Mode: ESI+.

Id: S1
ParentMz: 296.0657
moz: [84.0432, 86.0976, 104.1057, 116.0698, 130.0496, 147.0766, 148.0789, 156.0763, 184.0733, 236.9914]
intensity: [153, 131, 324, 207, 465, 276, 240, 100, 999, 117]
label: [null, null, null, "C5H10NO2+ (C3H10KO4P lost)", "C5H8NO3+ (C3H12KO3P lost)", null, null, null, null, null]
Assignment: [M+K]+ of C8H20NO6P; best candidate, uncertain: Glycero-3-phosphocholine, C[N+](C)(C)CCOP(=O)([O-])OCC(O)CO. This ion alone may not settle the call. Confidence 0.58. tR 16 s.

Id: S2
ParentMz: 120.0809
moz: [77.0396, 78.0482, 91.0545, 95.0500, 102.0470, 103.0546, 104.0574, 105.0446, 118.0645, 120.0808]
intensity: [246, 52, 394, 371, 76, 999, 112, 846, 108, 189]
label: ["C6H5+ (C2H5N lost)", null, "C7H7+ (CH3N lost)", null, null, "C8H7+ (NH3 lost)", null, null, null, "C8H10N+ (precursor)"]
Assignment: Ion formula C8H10N+; adduct and structure open. A better scan would help confirm this. Confidence 0.98. tR 31 s.

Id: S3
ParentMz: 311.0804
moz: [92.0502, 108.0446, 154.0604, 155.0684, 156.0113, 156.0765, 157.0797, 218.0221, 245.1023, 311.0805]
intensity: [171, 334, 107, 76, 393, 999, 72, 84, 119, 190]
label: ["C6H6N+ from *c1ccc(N)cc1", "C6H6NO+", "C6H8N3O2+ from *Nc1cc(OC)nc(OC)n1", null, "C6H6NO2S+ from *S(=O)(=O)c1ccc(N)cc1", "C6H10N3O2+ from *Nc1cc(OC)nc(OC)n1", null, null, null, "C12H15N4O4S+ (precursor)"]
Assignment: Likely Sulfadimethoxine, COc1cc(NS(=O)(=O)c2ccc(N)cc2)nc(OC)n1 (C12H14N4O4S, [M+H]+). Class: Benzene and substituted derivatives. Confidence 0.79. tR 262 s.
Chance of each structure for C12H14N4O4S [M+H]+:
- Sulfadimethoxine, COc1cc(NS(=O)(=O)c2ccc(N)cc2)nc(OC)n1: 0.79
- sulphamoprine, COc1cc(OC)nc(NS(=O)(=O)c2ccc(N)cc2)n1: 0.09
- Sulfadoxine, COc1ncnc(NS(=O)(=O)c2ccc(N)cc2)c1OC: 0.05
- something else: 0.07

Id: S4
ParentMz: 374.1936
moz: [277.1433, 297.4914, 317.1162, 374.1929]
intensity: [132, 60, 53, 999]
label: ["C16H21O4+ (C3H8NNaO lost)", null, null, "C19H29NNaO5+ (precursor)"]
Assignment: C19H29NNaO5+; most likely C19H29NO5 as [M+Na]+. No structure assigned. Class: Carboxylic acids and derivatives. This ion alone may not settle the call. Confidence 0.88. tR 322 s.

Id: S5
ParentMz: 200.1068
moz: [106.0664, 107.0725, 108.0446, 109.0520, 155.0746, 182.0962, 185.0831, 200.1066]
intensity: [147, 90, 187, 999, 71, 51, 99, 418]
label: [null, null, "C6H6NO+ (C7H8 lost)", "C6H7NO+•", null, "C13H12N+ (H2O lost)", null, "C13H14NO+ (precursor)"]
Assignment: [M+H]+ of C13H13NO; a weak lead is 3-(4-methylanilino)phenol, Cc1ccc(Nc2cccc(O)c2)cc1 or something close to it. Class: Benzene and substituted derivatives. Confidence 0.50. tR 335 s.

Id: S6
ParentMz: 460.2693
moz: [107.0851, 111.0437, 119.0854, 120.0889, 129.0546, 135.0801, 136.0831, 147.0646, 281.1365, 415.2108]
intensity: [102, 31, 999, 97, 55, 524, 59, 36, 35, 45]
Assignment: Low-mass fragments fit 129.0546 C6H9O3+, 119.0854 C9H11+, 107.0851 C8H11+. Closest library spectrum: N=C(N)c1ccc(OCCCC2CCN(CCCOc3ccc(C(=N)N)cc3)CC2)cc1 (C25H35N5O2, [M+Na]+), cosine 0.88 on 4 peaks; too weak to name it. tR 378 s.

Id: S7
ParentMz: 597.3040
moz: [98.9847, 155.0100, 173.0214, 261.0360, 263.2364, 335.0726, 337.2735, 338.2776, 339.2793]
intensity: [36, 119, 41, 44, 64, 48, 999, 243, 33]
label: [null, "C3H8O5P+", "C3H10O6P+", "C6H14O9P+", "C18H31O+", "C9H20O11P+", "C21H37O3+", null, null]
Assignment: Tentatively the lipid LPI 18:2 (C27H49O12P, [M+H]+). Confidence 0.67. tR 394 s.

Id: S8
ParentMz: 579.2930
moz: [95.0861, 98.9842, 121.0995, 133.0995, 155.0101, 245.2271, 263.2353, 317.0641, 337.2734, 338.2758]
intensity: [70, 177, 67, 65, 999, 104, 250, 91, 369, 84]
label: ["C7H11+", "H4O4P+", null, null, "C3H8O5P+", "C18H29+", null, "C9H18O10P+", "C21H37O3+", null]
Assignment: Best ion formula, uncertain: C27H48O11P+. Class: Glycerophospholipids. Confidence 0.81. tR 394 s.

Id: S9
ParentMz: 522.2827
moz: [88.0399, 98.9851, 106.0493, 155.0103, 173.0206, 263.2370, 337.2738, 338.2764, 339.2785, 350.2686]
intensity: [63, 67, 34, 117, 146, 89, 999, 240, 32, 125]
label: ["C3H6NO2+", "H4O4P+", null, "C3H8O5P+", "C3H10O6P+", "C18H31O+", "C21H37O3+ (C3H8NO6P lost)", null, null, "C21H36NO3+ (C3H9O6P lost)"]
Assignment: Likely the lipid LPS 18:2 (C24H44NO9P, [M+H]+). Confidence 0.72. tR 399 s.

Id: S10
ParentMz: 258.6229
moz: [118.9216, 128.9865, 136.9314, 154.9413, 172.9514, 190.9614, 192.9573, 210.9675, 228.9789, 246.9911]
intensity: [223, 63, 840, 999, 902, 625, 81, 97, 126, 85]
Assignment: Likely inorganic or metal-containing ion. Confidence 0.80. tR 401 s.

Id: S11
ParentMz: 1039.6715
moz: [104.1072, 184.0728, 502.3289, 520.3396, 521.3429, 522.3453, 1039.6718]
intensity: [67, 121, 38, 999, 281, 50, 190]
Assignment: Best ion formula, uncertain: C52H101N2O14P2+. Much of the strong signal is not assigned to this ion. tR 408 s.

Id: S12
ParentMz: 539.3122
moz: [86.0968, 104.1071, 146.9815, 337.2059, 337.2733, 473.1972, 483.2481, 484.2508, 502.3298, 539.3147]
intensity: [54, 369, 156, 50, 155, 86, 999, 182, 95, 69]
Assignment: Low-mass fragments fit 104.1071 C5H14NO+, 86.0968 C5H12N+. tR 409 s.

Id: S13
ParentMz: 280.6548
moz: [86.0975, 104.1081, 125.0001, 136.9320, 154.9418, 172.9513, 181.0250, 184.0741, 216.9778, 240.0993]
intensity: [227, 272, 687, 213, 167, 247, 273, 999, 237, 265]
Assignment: Likely inorganic or metal-containing ion. A better scan would help confirm this. Confidence 0.78. tR 425 s.

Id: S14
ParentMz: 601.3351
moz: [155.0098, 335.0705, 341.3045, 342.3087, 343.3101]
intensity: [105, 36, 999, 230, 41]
label: ["C3H8O5P+", null, "C21H41O3+", null, null]
Assignment: Likely the lipid LPI 18:0 (C27H53O12P, [M+H]+). Confidence 0.78. tR 443 s.

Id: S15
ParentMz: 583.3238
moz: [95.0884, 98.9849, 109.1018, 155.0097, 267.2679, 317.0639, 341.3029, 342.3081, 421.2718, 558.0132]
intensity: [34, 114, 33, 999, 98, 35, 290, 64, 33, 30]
label: [null, "H4O4P+", null, "C3H8O5P+", "C18H35O+", null, null, null, null, null]
Assignment: Likely the lipid LPI 18:0 (C27H53O12P, [M+H-H2O]+). A better scan would help confirm this. Confidence 0.72. tR 443 s.

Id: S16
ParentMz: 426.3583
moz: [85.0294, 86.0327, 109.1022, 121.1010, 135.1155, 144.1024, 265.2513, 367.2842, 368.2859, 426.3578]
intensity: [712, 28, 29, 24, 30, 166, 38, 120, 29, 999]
label: ["C4H5O2+", null, "C8H13+", null, null, "C7H14NO2+", null, "C22H39O4+ (C3H9N lost)", null, "C25H48NO4+ (precursor)"]
Assignment: Ion formula C25H48NO4+; adduct and structure open. A better scan would help confirm this. Confidence 0.98. tR 454 s.

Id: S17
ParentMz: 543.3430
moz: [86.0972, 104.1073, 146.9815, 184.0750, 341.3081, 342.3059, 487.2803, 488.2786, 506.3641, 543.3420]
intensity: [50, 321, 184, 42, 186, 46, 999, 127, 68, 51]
label: ["C5H12N+", "C5H14NO+", null, "C12H10NO+", null, null, "C20H44N2O9P+ (C4H8 lost)", null, null, "C24H52N2O9P+ (precursor)"]
Assignment: Tentatively the lipid LPS 18:0 (C24H48NO9P, [M+NH4]+). This ion alone may not settle the call. Confidence 0.65. tR 459 s.

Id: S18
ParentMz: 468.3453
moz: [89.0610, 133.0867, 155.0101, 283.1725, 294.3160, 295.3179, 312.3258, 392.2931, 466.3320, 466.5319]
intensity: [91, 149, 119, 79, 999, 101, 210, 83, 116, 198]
label: [null, null, "C3H8O5P+", null, "C20H40N+ (C3H11O6P lost)", null, "C20H42NO+ (C3H9O5P lost)", "C20H43NO4P+ (C3H8O2 lost)", null, null]
Assignment: Tentatively the lipid LPE O-18:0 (C23H50NO6P, [M+H]+). Confidence 0.66. tR 466 s.

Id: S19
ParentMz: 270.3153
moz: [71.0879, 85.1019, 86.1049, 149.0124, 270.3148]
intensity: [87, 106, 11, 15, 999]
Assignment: Ion formula C18H40N+; adduct and structure open. tR 470 s.

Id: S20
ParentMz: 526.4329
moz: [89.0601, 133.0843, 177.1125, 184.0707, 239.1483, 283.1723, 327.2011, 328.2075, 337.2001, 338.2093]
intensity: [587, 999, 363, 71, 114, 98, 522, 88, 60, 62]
label: [null, null, null, null, "C10H23O6+", null, "C14H31O8+ (C13H29N lost)", null, null, null]
Assignment: C27H60NO8+; most likely C27H56O8 as [M+NH4]+. No structure assigned. Class: Organooxygen compounds. A better scan would help confirm this. Confidence 0.92. tR 488 s.
Chance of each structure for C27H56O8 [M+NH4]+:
- CCCCCCCCCCCCCOCCOCCOCCOCCOCCOCCOCCO: 0.15
- CCCCCCCCCCCC(C)OCCOCCOCCOCCOCCOCCOCCO (in silico): 0.08
- something else: 0.77

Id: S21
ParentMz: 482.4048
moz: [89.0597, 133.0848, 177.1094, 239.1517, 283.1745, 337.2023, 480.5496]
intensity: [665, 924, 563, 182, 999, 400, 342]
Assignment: Ion formula C25H56NO7+; adduct and structure open. A better scan would help confirm this. tR 489 s.

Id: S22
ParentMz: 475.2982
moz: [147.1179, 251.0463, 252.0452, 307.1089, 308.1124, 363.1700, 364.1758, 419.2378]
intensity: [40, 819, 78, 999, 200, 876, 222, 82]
label: [null, "C12H12O4P+", null, "C16H20O4P+ (C12H24 lost)", null, null, null, null]
Assignment: Best ion formula, uncertain: C28H44O4P+. A better scan would help confirm this. Confidence 0.60. tR 496 s.
Chance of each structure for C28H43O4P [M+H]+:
- bis(2,4-ditert-butylphenyl) hydrogen phosphate, CC(C)(C)c1ccc(OP(=O)(O)Oc2ccc(C(C)(C)C)cc2C(C)(C)C)c(C(C)(C)C)c1: 0.29
- something else: 0.71

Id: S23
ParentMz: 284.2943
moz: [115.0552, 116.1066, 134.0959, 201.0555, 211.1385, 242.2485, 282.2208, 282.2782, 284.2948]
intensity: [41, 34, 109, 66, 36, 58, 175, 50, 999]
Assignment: Best ion formula, uncertain: C18H38NO+. tR 529 s.

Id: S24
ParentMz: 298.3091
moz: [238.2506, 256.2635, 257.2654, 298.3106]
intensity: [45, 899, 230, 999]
label: [null, "C16H34NO+ (C3H6 lost)", null, "C19H40NO+ (precursor)"]
Assignment: C19H40NO+; most likely C19H39NO as [M+H]+. No structure assigned. Confidence 0.88. tR 555 s.

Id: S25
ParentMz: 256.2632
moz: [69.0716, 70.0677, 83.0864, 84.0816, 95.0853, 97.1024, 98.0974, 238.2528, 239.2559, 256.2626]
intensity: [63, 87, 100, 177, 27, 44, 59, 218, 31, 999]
label: [null, null, "C6H11+ (C10H23NO lost)", "C5H10N+ (C11H24O lost)", "C7H11+ (C9H23NO lost)", null, "C6H12N+ (C10H22O lost)", "C16H32N+ (H2O lost)", null, "C16H34NO+ (precursor)"]
Assignment: C16H34NO+; most likely C16H33NO as [M+H]+. No structure assigned. A better scan would help confirm this. Confidence 0.79. tR 555 s.

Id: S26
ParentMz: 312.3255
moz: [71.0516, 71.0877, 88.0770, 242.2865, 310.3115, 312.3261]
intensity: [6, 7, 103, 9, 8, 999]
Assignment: Ion formula C20H42NO+; adduct and structure open. A better scan would help confirm this. tR 563 s.

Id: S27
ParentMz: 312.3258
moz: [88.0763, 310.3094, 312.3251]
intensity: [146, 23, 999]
label: ["C4H10NO+", null, "C20H42NO+ (precursor)"]
Assignment: C20H42NO+; most likely C20H41NO as [M+H]+. No structure assigned. Confidence 0.88. tR 565 s.
Chance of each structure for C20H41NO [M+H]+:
- 4-hexadecylmorpholine, CCCCCCCCCCCCCCCCN1CCOCC1: 0.20
- something else: 0.80

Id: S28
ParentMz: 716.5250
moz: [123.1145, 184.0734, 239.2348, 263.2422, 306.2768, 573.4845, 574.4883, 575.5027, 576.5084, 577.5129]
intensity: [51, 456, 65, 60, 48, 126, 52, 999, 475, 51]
label: [null, "C5H15NO4P+", null, null, null, null, null, "C37H67O4+ (C2H8NO4P lost)", null, null]
Assignment: Ion formula C39H75NO8P+; adduct and structure open. Class: Glycerophospholipids. A better scan would help confirm this. Confidence 0.93. tR 567 s.

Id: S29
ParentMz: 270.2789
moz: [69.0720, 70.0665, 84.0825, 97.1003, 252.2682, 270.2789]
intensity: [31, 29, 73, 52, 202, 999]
label: [null, null, null, "C7H13+ (C10H23NO lost)", "C17H34N+ (H2O lost)", "C17H36NO+ (precursor)"]
Assignment: C17H36NO+; most likely C17H35NO as [M+H]+. No structure assigned. A better scan would help confirm this. Confidence 0.90. tR 568 s.

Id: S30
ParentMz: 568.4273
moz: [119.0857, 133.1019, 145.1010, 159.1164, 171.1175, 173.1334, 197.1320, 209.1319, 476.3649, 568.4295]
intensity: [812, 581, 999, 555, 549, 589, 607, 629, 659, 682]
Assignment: Low-mass fragments fit 173.1334 C13H17+, 171.1175 C13H15+, 159.1164 C12H15+, 145.1010 C11H13+, 133.1019 C10H13+, 119.0857 C9H11+. tR 580 s.

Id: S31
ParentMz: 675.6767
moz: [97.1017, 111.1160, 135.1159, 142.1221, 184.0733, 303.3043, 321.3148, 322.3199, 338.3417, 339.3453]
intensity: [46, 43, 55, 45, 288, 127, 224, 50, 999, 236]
label: ["C7H13+", "C8H15+", null, "C8H16NO+", null, "C22H39+", "C22H41O+", null, "C22H44NO+", null]
Assignment: Best ion formula, uncertain: C44H87N2O2+. Confidence 0.85. tR 585 s.

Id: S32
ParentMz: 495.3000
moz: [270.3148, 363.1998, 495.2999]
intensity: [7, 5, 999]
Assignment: Ion formula C29H45NaO3P+; adduct and structure open. This ion alone may not settle the call. tR 587 s.

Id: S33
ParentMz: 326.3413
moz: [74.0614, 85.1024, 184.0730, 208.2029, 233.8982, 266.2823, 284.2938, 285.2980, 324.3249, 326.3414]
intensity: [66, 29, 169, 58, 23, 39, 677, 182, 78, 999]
label: [null, null, null, null, null, null, "C18H38NO+ (C3H6 lost)", null, null, "C21H44NO+ (precursor)"]
Assignment: Best ion formula, uncertain: C21H44NO+. Confidence 0.70. tR 590 s.

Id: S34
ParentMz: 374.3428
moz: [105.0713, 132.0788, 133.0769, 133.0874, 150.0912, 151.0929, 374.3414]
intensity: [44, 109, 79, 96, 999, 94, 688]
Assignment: Ranked ion formulas (unconfirmed): C25H44NO+ (39% of fragment height). tR 596 s.

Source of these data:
Source given for the study: food metagenome
Mass spectrometer: maXis
Extract: ethanol
Material: wax worm (center piece)
Method: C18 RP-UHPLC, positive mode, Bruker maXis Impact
Food type: Worm
Setting: food
Project: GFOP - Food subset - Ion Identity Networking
